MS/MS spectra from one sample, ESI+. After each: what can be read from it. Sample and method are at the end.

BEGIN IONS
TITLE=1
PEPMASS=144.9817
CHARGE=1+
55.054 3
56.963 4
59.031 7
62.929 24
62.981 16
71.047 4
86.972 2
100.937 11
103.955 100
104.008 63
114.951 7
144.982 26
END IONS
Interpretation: Likely inorganic or metal-containing ion. RT 2.6 min.

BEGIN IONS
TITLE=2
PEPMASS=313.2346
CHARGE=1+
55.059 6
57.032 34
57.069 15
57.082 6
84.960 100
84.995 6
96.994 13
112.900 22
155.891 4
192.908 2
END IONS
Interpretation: Low-mass fragments fit 57.069 C4H9+, 57.032 C3H5O+. RT 2.9 min.

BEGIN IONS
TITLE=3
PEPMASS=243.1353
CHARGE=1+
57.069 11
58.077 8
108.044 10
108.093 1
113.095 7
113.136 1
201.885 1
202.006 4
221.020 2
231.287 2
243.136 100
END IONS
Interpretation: Low-mass fragments fit 57.069 C4H9+. Tentative formulas, best first: C11H19N2O4+, score 0.12. RT 2.9 min.

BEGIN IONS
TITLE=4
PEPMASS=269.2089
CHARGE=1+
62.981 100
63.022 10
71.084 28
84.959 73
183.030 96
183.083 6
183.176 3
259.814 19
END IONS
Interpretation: Low-mass fragments fit 71.084 C5H11+, 63.022 C5H3+. RT 2.9 min.

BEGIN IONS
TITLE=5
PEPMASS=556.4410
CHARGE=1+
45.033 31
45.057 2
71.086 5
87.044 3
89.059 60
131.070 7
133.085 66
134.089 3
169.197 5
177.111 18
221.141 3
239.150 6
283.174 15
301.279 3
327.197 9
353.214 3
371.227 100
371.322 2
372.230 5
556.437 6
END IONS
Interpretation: Tentatively Octaethylene glycol monododecyl ether, CCCCCCCCCCCCOCCOCCOCCOCCOCCOCCOCCOCCO or a related isomer (C28H58O9, [M+NH4]+). Likely class: Organooxygen compounds. RT 3.4 min.
Annotated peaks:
  m/z 45.033 C2H5O+
  m/z 71.086 C5H11+
  m/z 89.059 C4H9O2+
  m/z 131.070 C6H11O3+
  m/z 133.085 C6H13O3+
  m/z 177.111 C8H17O4+
  m/z 283.174 C12H27O7+
  m/z 371.227 C16H35O9+ loss of C12H27N
  m/z 556.437 precursor
Ranked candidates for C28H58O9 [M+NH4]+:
  Octaethylene glycol monododecyl ether, CCCCCCCCCCCCOCCOCCOCCOCCOCCOCCOCCOCCO, p=0.69
  none of these, p=0.31

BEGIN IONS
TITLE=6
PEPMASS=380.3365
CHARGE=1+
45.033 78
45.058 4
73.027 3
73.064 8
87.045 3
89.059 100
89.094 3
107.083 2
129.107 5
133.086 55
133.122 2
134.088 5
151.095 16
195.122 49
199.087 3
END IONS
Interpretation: [M+NH4]+ of C20H42O5; probably 3,6,9,12-Tetraoxatetracosan-1-ol, CCCCCCCCCCCCOCCOCCOCCOCCO or a near isomer. Likely class: Organooxygen compounds. This scan alone may not settle the call. RT 3.6 min.
Annotated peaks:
  m/z 45.033 C2H5O+
  m/z 73.064 C4H9O+
  m/z 151.095 C6H15O4+
  m/z 195.122 C8H19O5+ loss of C12H27N
Ranked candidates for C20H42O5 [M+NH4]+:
  3,6,9,12-Tetraoxatetracosan-1-ol, CCCCCCCCCCCCOCCOCCOCCOCCO, p=0.74
  2-[2-[2-[2-(3-methylundecoxy)ethoxy]ethoxy]ethoxy]ethanol, CCCCCCCCC(C)CCOCCOCCOCCOCCO, p=0.03
  none of these, p=0.23

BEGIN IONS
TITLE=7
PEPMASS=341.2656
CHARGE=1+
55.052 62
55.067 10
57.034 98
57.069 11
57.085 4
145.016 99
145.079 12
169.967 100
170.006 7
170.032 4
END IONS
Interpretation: Low-mass fragments fit 57.069 C4H9+, 57.034 C3H5O+. RT 3.7 min.

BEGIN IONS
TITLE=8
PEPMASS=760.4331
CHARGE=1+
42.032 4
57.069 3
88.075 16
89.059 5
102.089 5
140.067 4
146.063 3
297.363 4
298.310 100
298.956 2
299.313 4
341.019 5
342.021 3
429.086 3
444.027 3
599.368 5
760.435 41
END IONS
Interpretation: Low-mass fragments fit 89.059 C4H9O2+, 88.075 C4H10NO+. RT 3.7 min.

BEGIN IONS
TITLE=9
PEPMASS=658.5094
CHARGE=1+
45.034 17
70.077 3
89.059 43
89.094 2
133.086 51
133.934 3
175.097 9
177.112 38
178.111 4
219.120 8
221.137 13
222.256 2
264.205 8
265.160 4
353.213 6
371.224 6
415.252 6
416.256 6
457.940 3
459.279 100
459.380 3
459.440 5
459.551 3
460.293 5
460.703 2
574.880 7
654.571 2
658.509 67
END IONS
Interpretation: Likely formula C33H68O11 ([M+NH4]+, ion C33H72NO11+). Likely class: Organooxygen compounds. RT 3.8 min.
Annotated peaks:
  m/z 45.034 C2H5O+
  m/z 89.059 C4H9O2+
  m/z 133.086 C6H13O3+
  m/z 177.112 C8H17O4+
  m/z 221.137 C10H21O5+
  m/z 265.160 C19H21O+
  m/z 415.252 C18H39O10+
  m/z 459.279 C20H43O11+ loss of C13H29N
  m/z 459.440 C28H59O4+ loss of C5H13NO7
  m/z 658.509 precursor
Ranked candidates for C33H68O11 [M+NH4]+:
  CCCCCCCCCCCC(C)OCCOCCOCCOCCOCCOCCOCCOCCOCCOCCO, p=0.18
  C13-Alcohol-10-ethoxylate, CCCCCCCCCCCCCOCCOCCOCCOCCOCCOCCOCCOCCOCCOCCO, p=0.11
  none of these, p=0.71

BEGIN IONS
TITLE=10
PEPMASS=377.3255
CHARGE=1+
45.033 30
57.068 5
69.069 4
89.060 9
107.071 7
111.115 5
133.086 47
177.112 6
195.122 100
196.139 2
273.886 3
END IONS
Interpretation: Tentatively 2-[2-[2-(2-tridecoxyethoxy)ethoxy]ethoxy]ethanol, CCCCCCCCCCCCCOCCOCCOCCOCCO or a related isomer (C21H44O5, [M+H]+). Likely class: Organooxygen compounds. RT 4.1 min.
Annotated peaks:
  m/z 45.033 C2H5O+
  m/z 69.069 C5H9+
  m/z 195.122 C8H19O5+ loss of C13H26
Ranked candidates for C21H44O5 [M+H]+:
  2-[2-[2-(2-tridecoxyethoxy)ethoxy]ethoxy]ethanol, CCCCCCCCCCCCCOCCOCCOCCOCCO, p=0.54
  2-[2-[2-[2-(11-methyldodecoxy)ethoxy]ethoxy]ethoxy]ethanol, CC(C)CCCCCCCCCCOCCOCCOCCOCCO, p=0.04
  none of these, p=0.42

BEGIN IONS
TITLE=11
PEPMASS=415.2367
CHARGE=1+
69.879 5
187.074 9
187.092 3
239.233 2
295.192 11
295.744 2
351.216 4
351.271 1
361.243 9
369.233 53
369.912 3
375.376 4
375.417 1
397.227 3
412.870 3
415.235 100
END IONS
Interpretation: Tentative composition C27H31N2O2+. RT 4.3 min.
Annotated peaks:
  m/z 187.074 C12H11O2+
  m/z 295.192 C20H25NO+•
  m/z 369.233 C26H29N2+ loss of CH2O2
  m/z 397.227 C27H29N2O+ loss of H2O
  m/z 415.235 precursor

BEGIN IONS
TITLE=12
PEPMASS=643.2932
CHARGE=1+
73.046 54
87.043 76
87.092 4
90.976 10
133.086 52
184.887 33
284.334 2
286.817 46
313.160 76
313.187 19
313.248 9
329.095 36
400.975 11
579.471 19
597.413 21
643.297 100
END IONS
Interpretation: Low-mass fragments fit 133.086 C6H13O3+, 87.092 C4H11N2+, 87.043 C4H7O2+. RT 6.1 min.

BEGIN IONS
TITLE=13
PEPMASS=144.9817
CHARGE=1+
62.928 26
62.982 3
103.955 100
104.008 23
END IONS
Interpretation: Likely inorganic or metal-containing ion. RT 10.0 min.

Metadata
Run type: blank
Study: Thapsia Chemical Defense
